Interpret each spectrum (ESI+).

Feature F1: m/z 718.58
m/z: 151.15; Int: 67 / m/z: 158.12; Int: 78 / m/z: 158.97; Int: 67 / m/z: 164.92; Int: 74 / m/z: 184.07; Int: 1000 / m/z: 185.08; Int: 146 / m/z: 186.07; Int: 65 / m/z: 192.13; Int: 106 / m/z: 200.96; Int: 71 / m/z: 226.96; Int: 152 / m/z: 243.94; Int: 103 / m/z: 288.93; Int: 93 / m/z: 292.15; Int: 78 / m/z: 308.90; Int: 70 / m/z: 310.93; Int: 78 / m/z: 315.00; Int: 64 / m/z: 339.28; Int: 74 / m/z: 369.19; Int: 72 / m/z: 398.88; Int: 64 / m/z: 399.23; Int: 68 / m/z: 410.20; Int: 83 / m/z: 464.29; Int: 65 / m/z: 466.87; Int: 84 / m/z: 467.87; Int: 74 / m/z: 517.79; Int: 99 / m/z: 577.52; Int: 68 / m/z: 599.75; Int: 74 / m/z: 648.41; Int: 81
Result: Tentatively the lipid PC O-32:1 (C40H80NO7P, [M+H]+). This scan alone may not settle the call. Retention time: 9.3 min.

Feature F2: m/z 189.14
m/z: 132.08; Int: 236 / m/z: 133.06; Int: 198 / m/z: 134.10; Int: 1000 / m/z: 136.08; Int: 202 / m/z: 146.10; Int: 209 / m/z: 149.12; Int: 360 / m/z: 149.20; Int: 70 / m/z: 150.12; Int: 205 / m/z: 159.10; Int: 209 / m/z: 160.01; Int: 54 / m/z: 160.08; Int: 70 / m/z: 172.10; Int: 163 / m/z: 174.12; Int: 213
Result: Tentative composition C12H17N2+. This scan alone may not settle the call. Retention time: 9.7 min.

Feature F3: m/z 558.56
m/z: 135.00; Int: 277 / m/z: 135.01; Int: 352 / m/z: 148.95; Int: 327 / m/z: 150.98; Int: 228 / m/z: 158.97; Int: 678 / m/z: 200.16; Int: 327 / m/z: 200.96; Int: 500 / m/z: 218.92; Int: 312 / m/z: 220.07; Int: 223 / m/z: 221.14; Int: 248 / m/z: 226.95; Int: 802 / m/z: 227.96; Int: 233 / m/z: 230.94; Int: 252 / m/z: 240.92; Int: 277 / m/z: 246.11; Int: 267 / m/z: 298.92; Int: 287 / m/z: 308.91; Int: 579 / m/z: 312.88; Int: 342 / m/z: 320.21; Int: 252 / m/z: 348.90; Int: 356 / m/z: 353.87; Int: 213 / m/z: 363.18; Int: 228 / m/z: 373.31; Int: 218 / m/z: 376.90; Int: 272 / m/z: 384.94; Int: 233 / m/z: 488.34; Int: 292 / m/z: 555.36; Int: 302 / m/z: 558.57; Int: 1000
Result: Likely inorganic or metal-containing ion. Retention time: 10.0 min.

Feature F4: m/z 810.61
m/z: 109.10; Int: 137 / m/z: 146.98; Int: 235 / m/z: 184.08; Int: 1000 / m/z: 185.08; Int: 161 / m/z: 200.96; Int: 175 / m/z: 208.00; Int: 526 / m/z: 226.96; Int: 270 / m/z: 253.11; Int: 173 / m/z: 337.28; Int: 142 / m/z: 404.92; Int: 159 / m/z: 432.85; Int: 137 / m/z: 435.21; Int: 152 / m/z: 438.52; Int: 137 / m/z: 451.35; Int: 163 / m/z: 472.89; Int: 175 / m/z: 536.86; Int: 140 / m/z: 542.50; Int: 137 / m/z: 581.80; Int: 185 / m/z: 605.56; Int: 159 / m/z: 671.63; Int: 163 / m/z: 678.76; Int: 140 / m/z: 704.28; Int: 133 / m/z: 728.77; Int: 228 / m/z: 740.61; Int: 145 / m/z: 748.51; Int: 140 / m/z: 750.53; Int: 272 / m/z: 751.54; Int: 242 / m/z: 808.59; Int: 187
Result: Tentative composition C46H85NO8P+. Retention time: 9.3 min.

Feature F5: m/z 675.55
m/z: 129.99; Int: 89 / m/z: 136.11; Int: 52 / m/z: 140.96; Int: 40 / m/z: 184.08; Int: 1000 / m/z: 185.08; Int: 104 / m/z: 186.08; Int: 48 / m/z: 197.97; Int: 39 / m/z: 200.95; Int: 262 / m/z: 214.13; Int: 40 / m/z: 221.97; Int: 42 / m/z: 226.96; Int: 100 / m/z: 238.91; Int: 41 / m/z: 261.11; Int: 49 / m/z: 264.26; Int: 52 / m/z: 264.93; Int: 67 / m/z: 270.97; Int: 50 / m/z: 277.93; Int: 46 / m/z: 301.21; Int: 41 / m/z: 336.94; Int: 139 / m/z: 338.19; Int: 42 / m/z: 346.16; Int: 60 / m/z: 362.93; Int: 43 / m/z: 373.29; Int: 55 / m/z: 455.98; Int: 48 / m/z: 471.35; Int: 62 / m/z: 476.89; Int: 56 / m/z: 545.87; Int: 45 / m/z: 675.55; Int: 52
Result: C37H76N2O6P+; most likely C37H75N2O6P as [M+H]+. No structure assigned. Retention time: 9.7 min.

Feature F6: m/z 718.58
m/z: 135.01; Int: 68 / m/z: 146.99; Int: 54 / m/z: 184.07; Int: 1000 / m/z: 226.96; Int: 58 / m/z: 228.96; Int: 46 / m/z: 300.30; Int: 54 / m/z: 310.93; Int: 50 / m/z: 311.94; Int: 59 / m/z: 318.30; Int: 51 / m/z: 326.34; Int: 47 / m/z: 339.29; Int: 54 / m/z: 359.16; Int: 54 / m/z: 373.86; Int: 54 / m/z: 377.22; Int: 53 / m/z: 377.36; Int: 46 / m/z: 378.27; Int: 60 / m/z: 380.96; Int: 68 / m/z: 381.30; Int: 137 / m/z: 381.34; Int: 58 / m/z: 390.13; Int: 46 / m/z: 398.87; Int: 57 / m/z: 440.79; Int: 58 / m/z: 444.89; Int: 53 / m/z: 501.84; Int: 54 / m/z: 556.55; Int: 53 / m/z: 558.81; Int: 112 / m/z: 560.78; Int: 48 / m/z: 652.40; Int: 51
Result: Tentatively the lipid PC O-32:1 (C40H80NO7P, [M+H]+). This scan alone may not settle the call. Retention time: 9.4 min.

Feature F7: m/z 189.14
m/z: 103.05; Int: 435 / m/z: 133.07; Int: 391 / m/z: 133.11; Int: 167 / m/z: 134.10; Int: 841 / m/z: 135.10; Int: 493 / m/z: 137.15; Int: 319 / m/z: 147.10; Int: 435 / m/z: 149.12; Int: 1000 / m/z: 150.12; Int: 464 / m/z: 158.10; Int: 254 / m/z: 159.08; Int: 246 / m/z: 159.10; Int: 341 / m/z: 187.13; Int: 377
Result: Ion formula C12H17N2+; adduct and structure open. This scan alone may not settle the call. Retention time: 9.7 min.

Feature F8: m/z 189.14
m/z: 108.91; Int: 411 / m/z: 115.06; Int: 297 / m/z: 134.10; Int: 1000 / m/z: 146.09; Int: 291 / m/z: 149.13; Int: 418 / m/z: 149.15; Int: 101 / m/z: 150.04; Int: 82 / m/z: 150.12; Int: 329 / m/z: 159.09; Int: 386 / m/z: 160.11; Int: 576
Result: Tentative composition C12H17N2+. This scan alone may not settle the call. Retention time: 9.6 min.

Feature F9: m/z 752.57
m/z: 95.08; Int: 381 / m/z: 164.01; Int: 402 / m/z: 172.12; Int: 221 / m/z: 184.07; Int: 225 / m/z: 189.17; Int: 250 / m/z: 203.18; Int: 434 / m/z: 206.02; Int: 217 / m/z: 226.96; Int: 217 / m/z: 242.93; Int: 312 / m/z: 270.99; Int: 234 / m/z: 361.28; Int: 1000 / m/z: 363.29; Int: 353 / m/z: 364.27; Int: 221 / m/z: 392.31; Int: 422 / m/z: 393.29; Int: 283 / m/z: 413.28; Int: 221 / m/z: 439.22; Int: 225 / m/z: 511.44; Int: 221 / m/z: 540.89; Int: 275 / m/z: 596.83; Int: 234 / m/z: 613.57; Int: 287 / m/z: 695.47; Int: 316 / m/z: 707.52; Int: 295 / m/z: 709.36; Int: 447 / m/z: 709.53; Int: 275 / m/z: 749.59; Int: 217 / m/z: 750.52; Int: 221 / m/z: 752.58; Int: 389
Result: Tentative composition C43H79NO7P+. This scan alone may not settle the call. Retention time: 9.5 min.

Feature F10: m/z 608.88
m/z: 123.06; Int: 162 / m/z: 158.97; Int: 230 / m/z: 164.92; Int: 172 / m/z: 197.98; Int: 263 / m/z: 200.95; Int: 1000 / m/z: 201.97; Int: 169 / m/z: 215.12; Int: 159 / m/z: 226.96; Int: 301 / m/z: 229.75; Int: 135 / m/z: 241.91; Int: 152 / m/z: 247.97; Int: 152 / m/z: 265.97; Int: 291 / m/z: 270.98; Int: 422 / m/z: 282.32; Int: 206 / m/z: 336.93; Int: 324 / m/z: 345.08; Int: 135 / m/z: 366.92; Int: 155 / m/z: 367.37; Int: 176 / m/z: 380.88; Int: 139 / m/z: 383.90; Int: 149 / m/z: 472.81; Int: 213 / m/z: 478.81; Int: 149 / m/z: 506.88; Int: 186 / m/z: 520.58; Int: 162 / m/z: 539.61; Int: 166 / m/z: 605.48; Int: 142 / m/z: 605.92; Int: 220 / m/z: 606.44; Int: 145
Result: Likely inorganic or metal-containing ion. Retention time: 10.0 min.

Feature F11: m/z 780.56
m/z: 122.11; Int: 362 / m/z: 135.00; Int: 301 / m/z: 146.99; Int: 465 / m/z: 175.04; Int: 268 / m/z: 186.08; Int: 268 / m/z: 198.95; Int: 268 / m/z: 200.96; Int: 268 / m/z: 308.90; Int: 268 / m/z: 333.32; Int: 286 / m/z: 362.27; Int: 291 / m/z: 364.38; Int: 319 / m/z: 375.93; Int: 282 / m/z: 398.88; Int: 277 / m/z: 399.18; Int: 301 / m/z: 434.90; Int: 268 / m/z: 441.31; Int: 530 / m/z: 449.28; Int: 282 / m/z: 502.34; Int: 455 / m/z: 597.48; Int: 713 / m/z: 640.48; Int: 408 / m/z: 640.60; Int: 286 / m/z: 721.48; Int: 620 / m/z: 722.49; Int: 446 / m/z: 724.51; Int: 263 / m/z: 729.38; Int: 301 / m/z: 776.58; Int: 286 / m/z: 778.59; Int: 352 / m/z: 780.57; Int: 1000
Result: Tentative composition C44H79NO8P+. This scan alone may not settle the call. Retention time: 9.5 min.

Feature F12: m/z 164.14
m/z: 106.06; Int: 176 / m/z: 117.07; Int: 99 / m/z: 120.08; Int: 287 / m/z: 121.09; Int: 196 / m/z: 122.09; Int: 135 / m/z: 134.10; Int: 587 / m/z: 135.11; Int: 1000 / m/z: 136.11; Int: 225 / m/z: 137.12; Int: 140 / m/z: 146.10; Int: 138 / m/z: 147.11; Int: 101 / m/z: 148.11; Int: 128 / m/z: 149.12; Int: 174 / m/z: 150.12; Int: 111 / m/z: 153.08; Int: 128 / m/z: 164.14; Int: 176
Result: Tentative composition C11H18N+. This scan alone may not settle the call. Retention time: 9.6 min.

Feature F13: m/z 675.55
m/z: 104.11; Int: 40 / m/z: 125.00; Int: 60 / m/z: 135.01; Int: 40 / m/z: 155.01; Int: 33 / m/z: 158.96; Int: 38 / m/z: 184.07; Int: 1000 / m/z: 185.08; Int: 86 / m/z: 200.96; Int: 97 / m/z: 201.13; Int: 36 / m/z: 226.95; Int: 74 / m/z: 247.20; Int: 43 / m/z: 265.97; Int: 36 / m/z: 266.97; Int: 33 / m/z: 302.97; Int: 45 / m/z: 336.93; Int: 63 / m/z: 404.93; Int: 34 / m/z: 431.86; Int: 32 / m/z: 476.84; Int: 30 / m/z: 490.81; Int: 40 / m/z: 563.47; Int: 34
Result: Probably SM 32:1;O2, C37H75N2O6P, as [M+H]+. Retention time: 9.7 min.

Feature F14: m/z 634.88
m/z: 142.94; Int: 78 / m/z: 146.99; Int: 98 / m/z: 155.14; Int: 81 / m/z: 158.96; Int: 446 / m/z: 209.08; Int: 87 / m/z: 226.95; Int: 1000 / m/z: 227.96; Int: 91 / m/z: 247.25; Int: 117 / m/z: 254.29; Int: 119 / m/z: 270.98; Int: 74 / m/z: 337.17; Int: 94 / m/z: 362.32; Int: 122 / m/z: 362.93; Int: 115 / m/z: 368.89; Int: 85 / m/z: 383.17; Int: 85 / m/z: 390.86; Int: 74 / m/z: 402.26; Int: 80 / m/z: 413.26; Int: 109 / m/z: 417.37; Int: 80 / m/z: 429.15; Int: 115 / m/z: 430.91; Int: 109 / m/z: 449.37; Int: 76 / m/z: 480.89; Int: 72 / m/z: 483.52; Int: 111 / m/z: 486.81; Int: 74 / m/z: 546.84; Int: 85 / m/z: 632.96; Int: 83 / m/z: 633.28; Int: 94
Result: Likely inorganic or metal-containing ion. Retention time: 9.9 min.

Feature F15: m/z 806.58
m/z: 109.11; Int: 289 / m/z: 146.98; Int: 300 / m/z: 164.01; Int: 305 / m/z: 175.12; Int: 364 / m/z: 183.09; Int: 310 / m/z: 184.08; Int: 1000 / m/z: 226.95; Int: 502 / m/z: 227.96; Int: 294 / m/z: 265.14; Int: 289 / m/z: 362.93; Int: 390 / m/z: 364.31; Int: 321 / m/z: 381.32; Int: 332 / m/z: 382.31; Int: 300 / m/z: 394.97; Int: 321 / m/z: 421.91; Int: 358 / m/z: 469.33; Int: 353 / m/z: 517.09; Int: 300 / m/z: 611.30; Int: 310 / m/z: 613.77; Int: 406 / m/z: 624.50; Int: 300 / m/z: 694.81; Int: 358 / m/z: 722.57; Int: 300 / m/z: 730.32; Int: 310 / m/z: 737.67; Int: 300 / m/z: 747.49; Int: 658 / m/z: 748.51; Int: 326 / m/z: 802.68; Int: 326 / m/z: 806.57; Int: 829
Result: Tentative composition C44H82NNaO8P+. Another ion of the same compound would help confirm this. Retention time: 9.9 min.

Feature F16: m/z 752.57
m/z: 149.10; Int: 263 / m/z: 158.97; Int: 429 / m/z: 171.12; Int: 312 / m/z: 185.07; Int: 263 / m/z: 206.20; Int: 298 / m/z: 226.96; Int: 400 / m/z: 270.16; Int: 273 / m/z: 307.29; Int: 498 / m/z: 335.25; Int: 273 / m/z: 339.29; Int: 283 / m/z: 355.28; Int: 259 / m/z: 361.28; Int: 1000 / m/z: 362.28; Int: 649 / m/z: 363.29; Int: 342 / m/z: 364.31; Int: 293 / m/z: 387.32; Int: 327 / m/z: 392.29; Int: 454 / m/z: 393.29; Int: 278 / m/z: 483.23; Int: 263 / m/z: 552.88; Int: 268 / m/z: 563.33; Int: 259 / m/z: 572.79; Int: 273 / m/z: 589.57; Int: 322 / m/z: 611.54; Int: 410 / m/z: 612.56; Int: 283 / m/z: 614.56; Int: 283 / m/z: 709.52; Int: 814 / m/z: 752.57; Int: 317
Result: Tentative composition C43H79NO7P+. This scan alone may not settle the call. Retention time: 9.8 min.

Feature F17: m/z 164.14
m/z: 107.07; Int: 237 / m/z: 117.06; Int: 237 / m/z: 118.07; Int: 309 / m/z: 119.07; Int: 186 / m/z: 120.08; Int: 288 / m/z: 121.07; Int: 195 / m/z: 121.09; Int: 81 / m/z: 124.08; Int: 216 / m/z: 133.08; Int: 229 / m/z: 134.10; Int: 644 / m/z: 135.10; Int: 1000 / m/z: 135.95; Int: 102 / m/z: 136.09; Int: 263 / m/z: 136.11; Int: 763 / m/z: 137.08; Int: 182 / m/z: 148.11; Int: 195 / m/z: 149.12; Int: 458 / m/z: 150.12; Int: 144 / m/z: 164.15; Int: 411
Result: Ion formula C11H18N+; adduct and structure open. This scan alone may not settle the call. Retention time: 9.6 min.

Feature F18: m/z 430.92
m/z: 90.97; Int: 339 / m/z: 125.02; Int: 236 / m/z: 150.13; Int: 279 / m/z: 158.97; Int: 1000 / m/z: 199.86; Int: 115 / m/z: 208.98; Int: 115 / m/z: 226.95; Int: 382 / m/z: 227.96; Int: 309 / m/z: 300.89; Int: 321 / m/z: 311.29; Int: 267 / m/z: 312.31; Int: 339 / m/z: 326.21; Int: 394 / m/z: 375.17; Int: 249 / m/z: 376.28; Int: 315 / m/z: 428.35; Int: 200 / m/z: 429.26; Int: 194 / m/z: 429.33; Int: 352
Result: Likely inorganic or metal-containing ion. This scan alone may not settle the call. Retention time: 9.4 min.

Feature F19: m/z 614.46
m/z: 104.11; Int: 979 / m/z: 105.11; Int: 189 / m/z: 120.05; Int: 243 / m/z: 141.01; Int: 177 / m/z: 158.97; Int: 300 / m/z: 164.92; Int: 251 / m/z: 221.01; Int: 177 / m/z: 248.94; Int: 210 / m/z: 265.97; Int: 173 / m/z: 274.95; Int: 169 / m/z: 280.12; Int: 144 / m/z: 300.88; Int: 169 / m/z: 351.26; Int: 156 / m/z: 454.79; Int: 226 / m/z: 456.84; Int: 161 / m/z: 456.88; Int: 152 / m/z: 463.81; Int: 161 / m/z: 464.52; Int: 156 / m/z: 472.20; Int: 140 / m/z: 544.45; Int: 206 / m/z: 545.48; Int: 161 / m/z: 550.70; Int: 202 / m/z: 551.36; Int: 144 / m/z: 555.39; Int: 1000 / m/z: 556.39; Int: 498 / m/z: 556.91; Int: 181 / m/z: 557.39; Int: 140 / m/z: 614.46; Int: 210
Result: Tentative composition C32H66NNaO6P+. Another ion of the same compound would help confirm this. Retention time: 9.3 min.

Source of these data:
Species: Homo sapiens
Mass spectrometer: maXis
Method: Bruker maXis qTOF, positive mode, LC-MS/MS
Clinical group: cystic fibrosis
Extract: ethyl acetate then methanol
Material: sputum
Study: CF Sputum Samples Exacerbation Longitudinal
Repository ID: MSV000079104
